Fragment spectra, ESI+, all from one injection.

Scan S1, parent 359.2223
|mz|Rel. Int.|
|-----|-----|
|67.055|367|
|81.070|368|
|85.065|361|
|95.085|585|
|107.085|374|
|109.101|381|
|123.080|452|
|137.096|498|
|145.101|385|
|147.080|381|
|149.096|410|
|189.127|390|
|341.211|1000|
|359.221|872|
Small ions: 149.096 C10H13O+, 145.101 C11H13+, 137.096 C9H13O+, 123.080 C8H11O+, 109.101 C8H13+, 107.085 C8H11+, 95.085 C7H11+, 85.065 C5H9O+, 81.070 C6H9+, 67.055 C5H7+. Formula candidates: C17H36NaO4S+ 0.10. RT 4.6 min.

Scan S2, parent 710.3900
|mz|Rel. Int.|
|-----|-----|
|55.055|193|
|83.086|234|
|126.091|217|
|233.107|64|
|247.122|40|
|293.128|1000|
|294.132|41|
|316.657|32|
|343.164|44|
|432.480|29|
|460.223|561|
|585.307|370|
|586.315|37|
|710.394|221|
Small ions: 126.091 C7H12NO+, 83.086 C6H11+, 55.055 C4H7+. RT 4.2 min.

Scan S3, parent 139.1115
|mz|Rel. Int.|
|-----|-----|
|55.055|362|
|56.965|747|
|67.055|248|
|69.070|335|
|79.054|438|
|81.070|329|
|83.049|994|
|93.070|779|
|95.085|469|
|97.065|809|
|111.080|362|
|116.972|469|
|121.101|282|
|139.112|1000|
Likely formula C9H14O ([M+H]+, ion C9H15O+). RT 4.7 min.
Peaks: 55.055 = C4H7+; 67.055 = C5H7+; 69.070 = C5H9+; 79.054 = C6H7+; 81.070 = C6H9+; 83.049 = C5H7O+; 93.070 = C7H9+; 95.085 = C7H11+; 97.065 = C6H9O+; 111.080 = C7H11O+; 121.101 = C9H13+; 139.112 = precursor
Possible structures for C9H14O [M+H]+ (probability): 2,4-Nonadienal, CCCCC=CC=CC=O: 40%; 7-methylocta-2,4-dienal, CC(C)CC=CC=CC=O: 3%; not listed: 57%

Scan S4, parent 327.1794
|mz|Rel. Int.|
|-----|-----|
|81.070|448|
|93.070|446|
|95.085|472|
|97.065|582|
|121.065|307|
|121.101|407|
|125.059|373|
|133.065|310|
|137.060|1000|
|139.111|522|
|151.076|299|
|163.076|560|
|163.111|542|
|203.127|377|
Likely formula C17H26O6 ([M+H]+, ion C17H27O6+). RT 4.2 min.
Peaks: 81.070 = C6H9+; 93.070 = C7H9+; 95.085 = C7H11+; 97.065 = C6H9O+; 121.065 = C8H9O+; 121.101 = C9H13+; 125.059 = C7H9O2+; 133.065 = C9H9O+; 137.060 = C8H9O2+; 139.111 = C9H15O+; 151.076 = C9H11O2+; 163.076 = C10H11O2+; 163.111 = C11H15O+; 203.127 = C10H19O4+

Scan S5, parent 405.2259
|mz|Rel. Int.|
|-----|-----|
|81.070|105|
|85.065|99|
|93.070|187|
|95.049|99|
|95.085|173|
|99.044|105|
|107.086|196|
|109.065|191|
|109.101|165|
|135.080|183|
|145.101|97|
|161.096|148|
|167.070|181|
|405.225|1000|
Best ion formula, uncertain: C23H33O6+. A better scan would help confirm this. RT 4.7 min.
Peaks: 81.070 = C6H9+; 85.065 = C5H9O+; 93.070 = C7H9+; 95.049 = C6H7O+; 95.085 = C7H11+; 99.044 = C5H7O2+; 107.086 = C8H11+; 109.065 = C7H9O+; 109.101 = C8H13+; 135.080 = C9H11O+; 145.101 = C11H13+; 161.096 = C11H13O+; 167.070 = C9H11O3+; 405.225 = precursor

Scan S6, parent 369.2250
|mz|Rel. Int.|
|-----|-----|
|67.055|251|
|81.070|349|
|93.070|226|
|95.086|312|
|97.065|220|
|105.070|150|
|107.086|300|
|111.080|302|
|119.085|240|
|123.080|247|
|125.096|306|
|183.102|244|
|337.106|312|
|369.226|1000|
Small ions: 125.096 C8H13O+, 123.080 C8H11O+, 119.085 C9H11+, 111.080 C7H11O+, 107.086 C8H11+, 105.070 C8H9+, 97.065 C6H9O+, 95.086 C7H11+, 93.070 C7H9+, 81.070 C6H9+, 67.055 C5H7+. RT 4.0 min.

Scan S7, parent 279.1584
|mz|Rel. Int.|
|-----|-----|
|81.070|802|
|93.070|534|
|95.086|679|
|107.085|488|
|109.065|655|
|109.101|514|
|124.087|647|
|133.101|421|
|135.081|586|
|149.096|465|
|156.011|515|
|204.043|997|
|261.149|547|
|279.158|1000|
Best ion formula, uncertain: C16H23O4+. The call may need more than this one scan. RT 4.2 min.
Peaks: 81.070 = C6H9+; 93.070 = C7H9+; 95.086 = C7H11+; 107.085 = C8H11+; 109.065 = C7H9O+; 109.101 = C8H13+; 133.101 = C10H13+; 135.081 = C9H11O+; 149.096 = C10H13O+; 261.149 = C16H21O3+; 279.158 = precursor

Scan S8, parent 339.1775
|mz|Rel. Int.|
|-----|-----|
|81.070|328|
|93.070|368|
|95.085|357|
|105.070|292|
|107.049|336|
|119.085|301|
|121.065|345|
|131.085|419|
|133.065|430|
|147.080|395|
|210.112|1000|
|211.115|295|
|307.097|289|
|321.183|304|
Small ions: 147.080 C10H11O+, 131.085 C10H11+, 121.065 C8H9O+, 119.085 C9H11+, 107.049 C7H7O+, 105.070 C8H9+, 95.085 C7H11+, 93.070 C7H9+, 81.070 C6H9+. RT 4.3 min.

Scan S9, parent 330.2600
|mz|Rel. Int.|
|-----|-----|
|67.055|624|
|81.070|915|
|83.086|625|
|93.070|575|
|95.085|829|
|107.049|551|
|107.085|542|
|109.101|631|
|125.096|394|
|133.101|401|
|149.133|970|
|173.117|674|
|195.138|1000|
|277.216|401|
Small ions: 125.096 C8H13O+, 109.101 C8H13+, 107.085 C8H11+, 107.049 C7H7O+, 95.085 C7H11+, 93.070 C7H9+, 83.086 C6H11+, 81.070 C6H9+, 67.055 C5H7+. RT 4.4 min.

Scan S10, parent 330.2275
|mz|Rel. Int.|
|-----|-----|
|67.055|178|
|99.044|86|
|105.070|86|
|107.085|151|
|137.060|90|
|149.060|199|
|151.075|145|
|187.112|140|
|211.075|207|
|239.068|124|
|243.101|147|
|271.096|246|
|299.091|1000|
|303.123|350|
Small ions: 107.085 C8H11+, 105.070 C8H9+, 99.044 C5H7O2+, 67.055 C5H7+. RT 4.0 min.

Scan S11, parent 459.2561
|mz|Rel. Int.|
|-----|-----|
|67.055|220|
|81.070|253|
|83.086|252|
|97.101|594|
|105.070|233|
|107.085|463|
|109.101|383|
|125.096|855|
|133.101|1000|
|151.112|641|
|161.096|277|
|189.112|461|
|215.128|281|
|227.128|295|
Best ion formula, uncertain: C23H39O9+. RT 4.5 min.
Peaks: 67.055 = C5H7+; 81.070 = C6H9+; 83.086 = C6H11+; 97.101 = C7H13+; 105.070 = C8H9+; 107.085 = C8H11+; 109.101 = C8H13+; 125.096 = C8H13O+; 133.101 = C10H13+; 151.112 = C10H15O+; 161.096 = C11H13O+; 189.112 = C9H17O4+; 215.128 = C11H19O4+; 227.128 = C12H19O4+

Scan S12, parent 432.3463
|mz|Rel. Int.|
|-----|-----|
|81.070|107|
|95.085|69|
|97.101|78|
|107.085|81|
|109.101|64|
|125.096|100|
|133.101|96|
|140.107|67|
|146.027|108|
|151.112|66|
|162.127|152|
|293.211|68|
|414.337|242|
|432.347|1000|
Likely formula C27H45NO3 ([M+H]+, ion C27H46NO3+). RT 4.3 min.
Peaks: 81.070 = C6H9+; 95.085 = C7H11+; 97.101 = C7H13+; 107.085 = C8H11+; 109.101 = C8H13+; 125.096 = C8H13O+; 133.101 = C10H13+; 140.107 = C8H14NO+; 151.112 = C10H15O+; 162.127 = C11H16N+; 293.211 = C18H29O3+; 414.337 = C27H44NO2+; 432.347 = precursor

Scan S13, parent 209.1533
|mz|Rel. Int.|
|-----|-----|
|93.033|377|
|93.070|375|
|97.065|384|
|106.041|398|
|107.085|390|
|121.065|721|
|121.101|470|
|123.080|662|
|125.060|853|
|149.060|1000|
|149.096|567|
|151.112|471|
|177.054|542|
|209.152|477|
Likely formula C13H20O2 ([M+H]+, ion C13H21O2+). RT 4.2 min.
Peaks: 93.033 = C6H5O+; 93.070 = C7H9+; 97.065 = C6H9O+; 106.041 = C7H6O+•; 107.085 = C8H11+; 121.065 = C8H9O+; 121.101 = C9H13+; 123.080 = C8H11O+; 125.060 = C7H9O2+; 149.096 = C10H13O+; 151.112 = C10H15O+; 209.152 = precursor

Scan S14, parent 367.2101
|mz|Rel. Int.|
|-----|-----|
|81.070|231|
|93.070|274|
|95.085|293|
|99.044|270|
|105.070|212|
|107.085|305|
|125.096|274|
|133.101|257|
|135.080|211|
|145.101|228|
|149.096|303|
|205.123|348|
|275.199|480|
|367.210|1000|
The ion is C20H31O6+. Another ion of the same compound would help confirm this. RT 4.6 min.
Peaks: 81.070 = C6H9+; 93.070 = C7H9+; 95.085 = C7H11+; 99.044 = C5H7O2+; 105.070 = C8H9+; 107.085 = C8H11+; 125.096 = C8H13O+; 133.101 = C10H13+; 135.080 = C9H11O+; 145.101 = C11H13+; 149.096 = C10H13O+; 205.123 = C13H17O2+; 367.210 = precursor

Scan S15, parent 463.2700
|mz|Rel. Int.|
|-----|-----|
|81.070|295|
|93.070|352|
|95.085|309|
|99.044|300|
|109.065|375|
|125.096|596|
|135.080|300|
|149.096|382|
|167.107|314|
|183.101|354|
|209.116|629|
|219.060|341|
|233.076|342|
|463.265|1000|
Small ions: 167.107 C10H15O2+, 149.096 C10H13O+, 135.080 C9H11O+, 125.096 C8H13O+, 109.065 C7H9O+, 99.044 C5H7O2+, 95.085 C7H11+, 93.070 C7H9+, 81.070 C6H9+. RT 4.4 min.

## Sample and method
Species: Homo sapiens
MS platform: Q Exactive
Study design: Human stool metabolomics from healthy adults sampled at baseline and during sleep restriction or sleep loss. Samples were collected at two visits, with repeated injections of each sample. Blanks, wash runs and a standard mix serve as controls.
Extract: ethanol-water (9:1)
Method: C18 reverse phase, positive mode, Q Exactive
Time: visit 2
Treatment: sleep restriction/sleep loss
Material: stool
Dataset: ONR Primary - Stool
